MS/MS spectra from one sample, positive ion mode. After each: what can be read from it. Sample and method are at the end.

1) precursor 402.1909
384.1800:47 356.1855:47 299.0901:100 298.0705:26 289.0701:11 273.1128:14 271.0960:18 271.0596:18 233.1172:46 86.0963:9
C22H28NO6+; most likely C22H27NO6 as [M+H]+. No structure assigned.
Fragment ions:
  86.0963: C5H12N+
  233.1172: C14H17O3+
  271.0596: C15H11O5+
  271.0960: C16H15O4+
  273.1128: C16H17O4+
  289.0701: C15H13O6+
  356.1855: C21H26NO4+ (loss of CH2O2)
  384.1800: C22H26NO5+ (loss of H2O)
Ranked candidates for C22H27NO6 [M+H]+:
  Globosumin, CCC(C)C1NC(=O)C(O)(C2=Cc3c(oc(C)c(C)c3=O)C(C)(CC)C2=O)C1=O (28%)
  CCC(C)C1(O)NC(=O)C2(C3=Cc4c(oc(C)c(C)c4=O)C(C)(CC)C3=O)OC21 (in silico) (4%)
  not listed (68%)

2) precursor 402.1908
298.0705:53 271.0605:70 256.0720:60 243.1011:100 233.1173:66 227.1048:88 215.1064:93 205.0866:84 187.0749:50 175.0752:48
C22H28NO6+; most likely C22H27NO6 as [M+H]+. No structure assigned.
Fragment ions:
  175.0752: C11H11O2+
  187.0749: C12H11O2+
  205.0866: C12H13O3+
  215.1064: C14H15O2+
  233.1173: C14H17O3+
  243.1011: C15H15O3+
  271.0605: C15H11O5+
Ranked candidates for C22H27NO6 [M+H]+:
  Globosumin, CCC(C)C1NC(=O)C(O)(C2=Cc3c(oc(C)c(C)c3=O)C(C)(CC)C2=O)C1=O (23%)
  not listed (77%)

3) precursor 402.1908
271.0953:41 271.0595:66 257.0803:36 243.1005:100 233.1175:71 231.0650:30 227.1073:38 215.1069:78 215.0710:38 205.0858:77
C22H28NO6+; most likely C22H27NO6 as [M+H]+. No structure assigned.
Fragment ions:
  205.0858: C12H13O3+
  215.0710: C13H11O3+
  215.1069: C14H15O2+
  227.1073: C15H15O2+
  231.0650: C13H11O4+
  233.1175: C14H17O3+
  257.0803: C15H13O4+
  271.0595: C15H11O5+
Ranked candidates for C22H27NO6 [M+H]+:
  Globosumin, CCC(C)C1NC(=O)C(O)(C2=Cc3c(oc(C)c(C)c3=O)C(C)(CC)C2=O)C1=O (23%)
  not listed (77%)

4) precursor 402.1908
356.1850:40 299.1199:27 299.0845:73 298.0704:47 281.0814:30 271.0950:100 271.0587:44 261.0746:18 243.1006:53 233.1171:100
C22H28NO6+; most likely C22H27NO6 as [M+H]+. No structure assigned.

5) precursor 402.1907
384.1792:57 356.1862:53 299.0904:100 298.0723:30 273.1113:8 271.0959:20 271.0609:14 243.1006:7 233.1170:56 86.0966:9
C22H28NO6+; most likely C22H27NO6 as [M+H]+. No structure assigned.

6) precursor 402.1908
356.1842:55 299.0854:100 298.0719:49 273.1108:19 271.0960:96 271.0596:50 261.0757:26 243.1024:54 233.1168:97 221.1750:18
Ion formula C22H28NO6+; adduct and structure open.
Fragment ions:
  233.1168: C14H17O3+
  243.1024: C15H15O3+
  261.0757: C14H13O5+
  271.0596: C15H11O5+
  271.0960: C16H15O4+

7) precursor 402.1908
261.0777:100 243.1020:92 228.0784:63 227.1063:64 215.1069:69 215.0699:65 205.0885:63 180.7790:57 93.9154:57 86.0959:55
C22H28NO6+; most likely C22H27NO6 as [M+H]+. No structure assigned.
Fragment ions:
  86.0959: C5H12N+
  205.0885: C15H11N+•
  215.0699: C13H11O3+
  215.1069: C14H15O2+
  227.1063: C15H15O2+
  228.0784: C14H12O3+•
  243.1020: C15H15O3+
Ranked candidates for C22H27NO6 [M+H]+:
  CC(C)CC(NC(=O)C(C)Oc1ccc2c3c(c(=O)oc2c1)CCCC3)C(=O)O (17%)
  Cc1c(OC(C)C(=O)NC(CC(C)C)C(=O)O)ccc2c3c(c(=O)oc12)CCC3 (8%)
  CCC(C)C(NC(=O)C(C)Oc1ccc2c3c(c(=O)oc2c1)CCCC3)C(=O)O (6%)
  CCCCC(NC(=O)C(C)Oc1cc(C)cc2oc(=O)c3c(c12)CCC3)C(=O)O (6%)
  EiM07-17196, Cc1cc(OC(C)C(=O)NC(CC(C)C)C(=O)O)c2c3c(c(=O)oc2c1)CCC3 (4%)
  not listed (59%)

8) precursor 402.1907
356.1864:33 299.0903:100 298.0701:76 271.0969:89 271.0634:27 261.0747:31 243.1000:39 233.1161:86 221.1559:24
C22H28NO6+; most likely C22H27NO6 as [M+H]+. No structure assigned.

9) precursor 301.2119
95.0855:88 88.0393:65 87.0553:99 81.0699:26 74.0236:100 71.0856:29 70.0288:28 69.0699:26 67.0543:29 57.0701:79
A weak lead: FA 11:0 amide of asparagine, C15H28N2O4, [M+H]+.
Fragment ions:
  57.0701: C4H9+
  67.0543: C5H7+
  69.0699: C5H9+
  70.0288: C3H4NO+
  71.0856: C5H11+
  74.0236: C2H4NO2+
  81.0699: C6H9+
  87.0553: C3H7N2O+
  88.0393: C3H6NO2+
  95.0855: C7H11+

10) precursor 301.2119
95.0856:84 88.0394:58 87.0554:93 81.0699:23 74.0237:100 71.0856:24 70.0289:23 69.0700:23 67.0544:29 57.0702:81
A weak lead: FA 11:0 amide of asparagine, C15H28N2O4, [M+H]+.
Fragment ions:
  57.0702: C4H9+
  67.0544: C5H7+
  69.0700: C5H9+
  70.0289: C3H4NO+
  71.0856: C5H11+
  74.0237: C2H4NO2+
  81.0699: C6H9+
  87.0554: C3H7N2O+
  88.0394: C3H6NO2+
  95.0856: C7H11+

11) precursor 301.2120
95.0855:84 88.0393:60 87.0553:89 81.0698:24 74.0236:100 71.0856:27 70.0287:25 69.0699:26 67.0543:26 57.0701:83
A weak lead: FA 11:0 amide of asparagine, C15H28N2O4, [M+H]+.
Fragment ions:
  57.0701: C4H9+
  67.0543: C5H7+
  69.0699: C5H9+
  70.0287: C3H4NO+
  71.0856: C5H11+
  74.0236: C2H4NO2+
  81.0698: C6H9+
  87.0553: C3H7N2O+
  88.0393: C3H6NO2+
  95.0855: C7H11+

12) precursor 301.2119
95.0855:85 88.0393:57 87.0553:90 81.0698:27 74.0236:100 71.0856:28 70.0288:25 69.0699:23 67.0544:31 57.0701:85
A weak lead: FA 11:0 amide of asparagine, C15H28N2O4, [M+H]+.
Fragment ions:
  57.0701: C4H9+
  67.0544: C5H7+
  69.0699: C5H9+
  70.0288: C3H4NO+
  71.0856: C5H11+
  74.0236: C2H4NO2+
  81.0698: C6H9+
  87.0553: C3H7N2O+
  88.0393: C3H6NO2+
  95.0855: C7H11+

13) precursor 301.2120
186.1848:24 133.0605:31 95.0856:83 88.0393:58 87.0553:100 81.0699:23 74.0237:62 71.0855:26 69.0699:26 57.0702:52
A weak lead: FA 11:0 amide of asparagine, C15H28N2O4, [M+H]+.
Fragment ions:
  57.0702: C4H9+
  69.0699: C5H9+
  71.0855: C5H11+
  74.0237: C2H4NO2+
  81.0699: C6H9+
  87.0553: C3H7N2O+
  88.0393: C3H6NO2+
  95.0856: C7H11+
  133.0605: C4H9N2O3+
  186.1848: C11H24NO+

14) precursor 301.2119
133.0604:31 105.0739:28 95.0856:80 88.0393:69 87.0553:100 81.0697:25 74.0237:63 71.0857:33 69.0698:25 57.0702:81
A weak lead: FA 11:0 amide of asparagine, C15H28N2O4, [M+H]+.
Fragment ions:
  57.0702: C4H9+
  69.0698: C5H9+
  71.0857: C5H11+
  74.0237: C2H4NO2+
  81.0697: C6H9+
  87.0553: C3H7N2O+
  88.0393: C3H6NO2+
  95.0856: C7H11+
  133.0604: C4H9N2O3+

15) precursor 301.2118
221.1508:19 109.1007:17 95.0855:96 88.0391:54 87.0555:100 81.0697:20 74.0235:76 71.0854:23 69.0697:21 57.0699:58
A weak lead: FA 11:0 amide of asparagine, C15H28N2O4, [M+H]+.
Fragment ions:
  57.0699: C4H9+
  69.0697: C5H9+
  71.0854: C5H11+
  74.0235: C2H4NO2+
  81.0697: C6H9+
  87.0555: C3H7N2O+
  88.0391: C3H6NO2+
  95.0855: C7H11+
  109.1007: C8H13+

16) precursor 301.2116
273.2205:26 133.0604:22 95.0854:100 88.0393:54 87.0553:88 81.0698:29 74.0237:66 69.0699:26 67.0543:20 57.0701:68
A weak lead: FA 11:0 amide of asparagine, C15H28N2O4, [M+H]+.
Fragment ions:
  57.0701: C4H9+
  67.0543: C5H7+
  69.0699: C5H9+
  74.0237: C2H4NO2+
  81.0698: C6H9+
  87.0553: C3H7N2O+
  88.0393: C3H6NO2+
  95.0854: C7H11+
  133.0604: C4H9N2O3+

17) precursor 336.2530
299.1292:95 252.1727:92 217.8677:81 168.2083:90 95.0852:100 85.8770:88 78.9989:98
Best ion formula, uncertain: C20H34NO3+. Some main peaks are unassigned, so the spectrum may be mixed.

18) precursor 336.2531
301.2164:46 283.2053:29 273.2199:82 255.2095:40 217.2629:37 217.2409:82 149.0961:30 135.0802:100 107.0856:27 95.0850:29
Best ion formula, uncertain: C20H34NO3+.
Fragment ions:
  95.0850: C7H11+
  107.0856: C8H11+
  135.0802: C9H11O+
  149.0961: C10H13O+
  283.2053: C20H27O+ (loss of 2 H2O + NH3)
  301.2164: C20H29O2+ (loss of H2O + NH3)
